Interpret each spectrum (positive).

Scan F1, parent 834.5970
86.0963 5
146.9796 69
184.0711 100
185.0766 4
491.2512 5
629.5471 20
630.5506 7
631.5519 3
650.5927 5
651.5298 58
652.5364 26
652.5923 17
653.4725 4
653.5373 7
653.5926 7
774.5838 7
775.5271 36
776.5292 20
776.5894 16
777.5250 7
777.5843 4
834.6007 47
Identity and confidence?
Likely formula C48H84NO8P ([M+H]+, ion C48H85NO8P+). This scan alone may not settle the call. RT 494 s.
Peaks:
- 86.0963 = C5H12N+
- 184.0711 = C5H15NO4P+
- 491.2512 = C27H40O6P+
- 629.5471 = C41H73O4+
- 775.5271 = C45H76O8P+ (loss of C3H9N)
- 776.5894 = C46H83NO6P+ (loss of C2H2O2)
- 834.6007 = C48H85NO8P+ (precursor)

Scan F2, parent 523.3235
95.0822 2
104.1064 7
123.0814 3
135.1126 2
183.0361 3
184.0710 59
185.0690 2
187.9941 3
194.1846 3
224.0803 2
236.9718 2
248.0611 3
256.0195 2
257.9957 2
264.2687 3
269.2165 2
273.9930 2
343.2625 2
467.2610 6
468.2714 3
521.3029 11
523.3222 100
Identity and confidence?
Neutral losses: C4H8 to 467.2610. Low-mass fragments fit 104.1064 C5H14NO+. RT 499 s.

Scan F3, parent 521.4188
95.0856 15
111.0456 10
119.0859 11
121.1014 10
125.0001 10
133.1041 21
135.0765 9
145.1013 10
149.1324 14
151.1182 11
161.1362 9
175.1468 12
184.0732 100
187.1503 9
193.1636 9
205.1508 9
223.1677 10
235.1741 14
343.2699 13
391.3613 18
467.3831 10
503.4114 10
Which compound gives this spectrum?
Low-mass fragments fit 149.1324 C11H17+, 145.1013 C11H13+, 121.1014 C9H13+, 119.0859 C9H11+, 95.0856 C7H11+. RT 495 s.

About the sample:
Organism: Homo sapiens
Instrument: maXis
Material: plasma
Project: S aureus infection biomarkers
